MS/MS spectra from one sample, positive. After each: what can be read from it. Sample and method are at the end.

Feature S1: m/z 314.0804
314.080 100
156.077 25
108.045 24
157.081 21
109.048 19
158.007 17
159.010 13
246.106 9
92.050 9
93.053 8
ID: Fragments with one fitting formula: 156.077 C6H10N3O2+, 92.050 C6H6N+. tR 2.5 min.

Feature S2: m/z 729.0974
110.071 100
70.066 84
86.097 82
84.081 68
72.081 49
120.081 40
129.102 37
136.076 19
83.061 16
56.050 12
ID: Tentative formulas, best first: C19H30N4O24P+ (score 0.12, explains 97%). Fragments with one fitting formula: 120.081 C8H10N+, 86.097 C5H12N+, 84.081 C5H10N+, 83.061 C4H7N2+, 72.081 C4H10N+, 70.066 C4H8N+, 56.050 C3H6N+. tR 6.0 min.

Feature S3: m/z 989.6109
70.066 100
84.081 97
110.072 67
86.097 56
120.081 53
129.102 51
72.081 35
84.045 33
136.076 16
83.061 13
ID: Fragments with one fitting formula: 120.081 C8H10N+, 86.097 C5H12N+, 84.081 C5H10N+, 84.045 C4H6NO+, 83.061 C4H7N2+, 72.081 C4H10N+, 70.066 C4H8N+. tR 6.0 min.

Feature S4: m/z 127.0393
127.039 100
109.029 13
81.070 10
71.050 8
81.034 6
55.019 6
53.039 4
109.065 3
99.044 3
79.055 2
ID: Precursor loses H2O to 109.029, CO to 99.044, CH2O2 to 81.034, C2H2O3 to 53.039. Fragments with one fitting formula: 81.034 C5H5O+, 79.055 C6H7+, 71.050 C4H7O+, 55.019 C3H3O+, 53.039 C4H5+. tR 2.0 min.

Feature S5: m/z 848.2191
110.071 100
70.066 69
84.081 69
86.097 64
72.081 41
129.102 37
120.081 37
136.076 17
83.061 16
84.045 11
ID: Fragments with one fitting formula: 120.081 C8H10N+, 86.097 C5H12N+, 84.081 C5H10N+, 84.045 C4H6NO+, 83.061 C4H7N2+, 72.081 C4H10N+, 70.066 C4H8N+. tR 6.1 min.

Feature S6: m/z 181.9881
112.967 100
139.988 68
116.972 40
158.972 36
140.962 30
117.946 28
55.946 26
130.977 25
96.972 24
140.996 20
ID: Likely inorganic or metal-containing ion. tR 5.8 min.

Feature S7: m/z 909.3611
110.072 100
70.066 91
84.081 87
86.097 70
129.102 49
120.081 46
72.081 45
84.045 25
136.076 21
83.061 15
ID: Fragments with one fitting formula: 120.081 C8H10N+, 86.097 C5H12N+, 84.081 C5H10N+, 84.045 C4H6NO+, 83.061 C4H7N2+, 72.081 C4H10N+, 70.066 C4H8N+. tR 6.0 min.

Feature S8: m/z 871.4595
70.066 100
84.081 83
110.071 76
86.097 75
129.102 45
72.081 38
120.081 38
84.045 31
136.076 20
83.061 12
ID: Fragments with one fitting formula: 120.081 C8H10N+, 86.097 C5H12N+, 84.081 C5H10N+, 84.045 C4H6NO+, 83.061 C4H7N2+, 72.081 C4H10N+, 70.066 C4H8N+. tR 6.0 min.

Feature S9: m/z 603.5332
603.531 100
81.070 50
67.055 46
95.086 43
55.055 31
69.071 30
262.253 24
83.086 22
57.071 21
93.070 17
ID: Fragments with one fitting formula: 95.086 C7H11+, 93.070 C7H9+, 83.086 C6H11+, 81.070 C6H9+, 69.071 C5H9+, 67.055 C5H7+, 57.071 C4H9+, 55.055 C4H7+. tR 4.7 min.

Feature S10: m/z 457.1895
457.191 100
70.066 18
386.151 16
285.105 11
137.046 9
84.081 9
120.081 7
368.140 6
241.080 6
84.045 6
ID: Fragments with one fitting formula: 120.081 C8H10N+, 84.081 C5H10N+, 84.045 C4H6NO+, 70.066 C4H8N+. tR 0.6 min.

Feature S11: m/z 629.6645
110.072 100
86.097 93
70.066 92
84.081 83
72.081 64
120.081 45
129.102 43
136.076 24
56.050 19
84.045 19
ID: Fragments with one fitting formula: 120.081 C8H10N+, 86.097 C5H12N+, 84.081 C5H10N+, 84.045 C4H6NO+, 72.081 C4H10N+, 70.066 C4H8N+, 56.050 C3H6N+. tR 6.0 min.

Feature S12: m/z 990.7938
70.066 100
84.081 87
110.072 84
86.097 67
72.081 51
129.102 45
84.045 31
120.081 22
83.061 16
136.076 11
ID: Fragments with one fitting formula: 120.081 C8H10N+, 86.097 C5H12N+, 84.081 C5H10N+, 84.045 C4H6NO+, 83.061 C4H7N2+, 72.081 C4H10N+, 70.066 C4H8N+. tR 6.1 min.

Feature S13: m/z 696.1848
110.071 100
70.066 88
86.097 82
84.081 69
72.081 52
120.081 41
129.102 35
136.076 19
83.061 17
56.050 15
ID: Fragments with one fitting formula: 120.081 C8H10N+, 86.097 C5H12N+, 84.081 C5H10N+, 83.061 C4H7N2+, 72.081 C4H10N+, 70.066 C4H8N+, 56.050 C3H6N+. tR 6.0 min.

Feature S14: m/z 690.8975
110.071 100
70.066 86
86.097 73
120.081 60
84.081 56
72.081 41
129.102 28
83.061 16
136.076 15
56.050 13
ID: Fragments with one fitting formula: 120.081 C8H10N+, 86.097 C5H12N+, 84.081 C5H10N+, 83.061 C4H7N2+, 72.081 C4H10N+, 70.066 C4H8N+, 56.050 C3H6N+. tR 6.0 min.

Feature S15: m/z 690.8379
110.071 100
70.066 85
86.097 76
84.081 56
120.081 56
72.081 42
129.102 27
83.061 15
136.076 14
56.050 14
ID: Fragments with one fitting formula: 120.081 C8H10N+, 86.097 C5H12N+, 84.081 C5H10N+, 83.061 C4H7N2+, 72.081 C4H10N+, 70.066 C4H8N+, 56.050 C3H6N+. tR 5.9 min.

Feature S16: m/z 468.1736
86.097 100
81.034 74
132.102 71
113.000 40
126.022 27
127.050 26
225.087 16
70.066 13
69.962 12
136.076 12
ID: Tentative formulas, best first: C17H31N3O10P+ (score 0.31, explains 91%). Fragments with one fitting formula: 127.050 C5H7N2O2+, 86.097 C5H12N+, 81.034 C5H5O+, 70.066 C4H8N+. tR 0.5 min.

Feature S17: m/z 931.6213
70.066 100 C4H8N+
84.081 77 C5H10N+
86.097 75 C5H12N+
110.072 69
120.081 46 C8H10N+
72.081 42 C4H10N+
129.102 42 C6H13N2O+
84.045 29 C4H6NO+
136.076 24 C8H10NO+
412.284 16 C26H38NO3+
ID: Composition C52H87N2O12+; not identified further. This scan alone may not settle the call. tR 2.6 min.
Chance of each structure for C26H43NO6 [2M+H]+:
glycocholic acid, CC(CCC(=O)NCC(=O)O)C1CCC2C3C(O)CC4CC(O)CCC4(C)C3CC(O)C12C (0.30)
CC(CCC(=O)NCC(=O)O)C1CCC2C3(O)CCC4CC(O)CCC4(C)C3CC(O)C12C (0.08)
glycohyocholic acid, CC(CCC(=O)NCC(=O)O)C1CCC2C3C(O)C(O)C4CC(O)CCC4(C)C3CCC12C (0.05)
not listed (0.57)

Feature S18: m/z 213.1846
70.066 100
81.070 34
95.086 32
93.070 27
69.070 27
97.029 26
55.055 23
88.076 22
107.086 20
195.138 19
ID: Fragments with one fitting formula: 95.086 C7H11+, 81.070 C6H9+, 69.070 C5H9+, 55.055 C4H7+. tR 0.8 min.

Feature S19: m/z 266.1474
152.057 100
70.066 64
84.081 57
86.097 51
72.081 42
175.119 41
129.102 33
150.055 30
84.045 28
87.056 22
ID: Fragments with one fitting formula: 87.056 C3H7N2O+, 86.097 C5H12N+, 84.081 C5H10N+, 84.045 C4H6NO+, 72.081 C4H10N+, 70.066 C4H8N+. tR 0.8 min.

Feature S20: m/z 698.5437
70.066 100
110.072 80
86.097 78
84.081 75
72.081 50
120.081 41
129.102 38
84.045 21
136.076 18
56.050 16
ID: Fragments with one fitting formula: 120.081 C8H10N+, 86.097 C5H12N+, 84.081 C5H10N+, 84.045 C4H6NO+, 72.081 C4H10N+, 70.066 C4H8N+, 56.050 C3H6N+. tR 6.1 min.

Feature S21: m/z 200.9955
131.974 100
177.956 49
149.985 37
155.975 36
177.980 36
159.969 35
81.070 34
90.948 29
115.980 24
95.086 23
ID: Likely inorganic or metal-containing ion. tR 1.8 min.

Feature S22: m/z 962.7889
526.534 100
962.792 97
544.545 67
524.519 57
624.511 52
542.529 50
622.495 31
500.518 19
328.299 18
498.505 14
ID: Not annotated. tR 4.1 min.

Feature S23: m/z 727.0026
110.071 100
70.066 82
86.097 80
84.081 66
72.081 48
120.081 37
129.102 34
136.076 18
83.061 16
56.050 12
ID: Fragments with one fitting formula: 120.081 C8H10N+, 86.097 C5H12N+, 84.081 C5H10N+, 83.061 C4H7N2+, 72.081 C4H10N+, 70.066 C4H8N+, 56.050 C3H6N+. tR 6.0 min.

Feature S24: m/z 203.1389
112.112 100 C7H14N+
129.139 86 C7H17N2+
84.081 26 C5H10N+
58.066 11 C3H8N+
72.081 6 C4H10N+
86.097 3
ID: Ion C9H19N2O3+, likely [M+H]+ of C9H18N2O3; structure open. tR 0.8 min.

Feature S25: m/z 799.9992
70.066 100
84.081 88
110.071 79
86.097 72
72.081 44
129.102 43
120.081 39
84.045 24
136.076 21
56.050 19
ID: Fragments with one fitting formula: 120.081 C8H10N+, 86.097 C5H12N+, 84.081 C5H10N+, 84.045 C4H6NO+, 72.081 C4H10N+, 70.066 C4H8N+, 56.050 C3H6N+. tR 6.0 min.

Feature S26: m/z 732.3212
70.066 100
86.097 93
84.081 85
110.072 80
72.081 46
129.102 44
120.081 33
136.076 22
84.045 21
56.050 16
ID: Fragments with one fitting formula: 120.081 C8H10N+, 86.097 C5H12N+, 84.081 C5H10N+, 84.045 C4H6NO+, 72.081 C4H10N+, 70.066 C4H8N+, 56.050 C3H6N+. tR 2.5 min.

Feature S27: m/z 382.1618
184.073 100 C5H15NO4P+
86.097 46 C5H12N+
104.107 29 C5H14NO+
125.000 23 C2H6O4P+
382.162 22 C15H29NO8P+ (precursor)
120.081 15 C8H10N+
70.066 10 C4H8N+
84.045 9 C4H6NO+
136.075 9 C8H10NO+
84.081 8 C5H10N+
ID: Best ion formula, uncertain: C15H29NO8P+. tR 0.7 min.

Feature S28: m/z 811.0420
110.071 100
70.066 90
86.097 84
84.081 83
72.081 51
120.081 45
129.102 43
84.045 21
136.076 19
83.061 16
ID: Fragments with one fitting formula: 120.081 C8H10N+, 86.097 C5H12N+, 84.081 C5H10N+, 84.045 C4H6NO+, 83.061 C4H7N2+, 72.081 C4H10N+, 70.066 C4H8N+. tR 6.0 min.

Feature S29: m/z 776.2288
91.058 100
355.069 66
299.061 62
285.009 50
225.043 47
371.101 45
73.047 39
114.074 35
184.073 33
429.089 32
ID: Likely siloxane background ion. tR 4.3 min.

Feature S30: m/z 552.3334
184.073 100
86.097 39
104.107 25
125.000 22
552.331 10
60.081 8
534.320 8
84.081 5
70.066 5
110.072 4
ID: Fragments with one fitting formula: 104.107 C5H14NO+, 86.097 C5H12N+, 84.081 C5H10N+, 70.066 C4H8N+, 60.081 C3H10N+. tR 2.5 min.

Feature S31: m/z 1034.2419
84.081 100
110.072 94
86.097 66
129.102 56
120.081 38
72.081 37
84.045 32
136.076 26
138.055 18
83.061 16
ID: Fragments with one fitting formula: 120.081 C8H10N+, 86.097 C5H12N+, 84.081 C5H10N+, 84.045 C4H6NO+, 83.061 C4H7N2+, 72.081 C4H10N+. tR 6.1 min.

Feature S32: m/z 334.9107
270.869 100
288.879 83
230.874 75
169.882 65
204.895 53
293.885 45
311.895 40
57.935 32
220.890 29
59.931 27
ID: Likely inorganic or metal-containing ion. tR 5.7 min.

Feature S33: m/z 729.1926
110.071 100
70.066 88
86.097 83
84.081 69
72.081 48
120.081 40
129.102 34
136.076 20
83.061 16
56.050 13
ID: Tentative formulas, best first: C25H37N4O21+ (score 0.42, explains 100%). Fragments with one fitting formula: 120.081 C8H10N+, 86.097 C5H12N+, 84.081 C5H10N+, 83.061 C4H7N2+, 72.081 C4H10N+, 70.066 C4H8N+, 56.050 C3H6N+. tR 6.0 min.

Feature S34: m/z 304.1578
304.157 100 C14H26NO4S+ (precursor)
240.141 20 C13H22NOS+
286.147 18 C14H24NO3S+
182.154 17 C11H20NO+
258.152 14 C13H24NO2S+
81.070 12 C6H9+
97.011 11 C5H5S+
58.996 9 C2H3S+
223.115 9 C13H19OS+
67.055 8 C5H7+
ID: Ion C14H26NO4S+, likely [M+H]+ of C14H25NO4S; structure open. tR 2.4 min.

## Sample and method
Mass spectrometer: Q Exactive Plus
Sample metadata: run type: pooled QC; method: C8 column, positive mode, Q Exactive Plus
Project: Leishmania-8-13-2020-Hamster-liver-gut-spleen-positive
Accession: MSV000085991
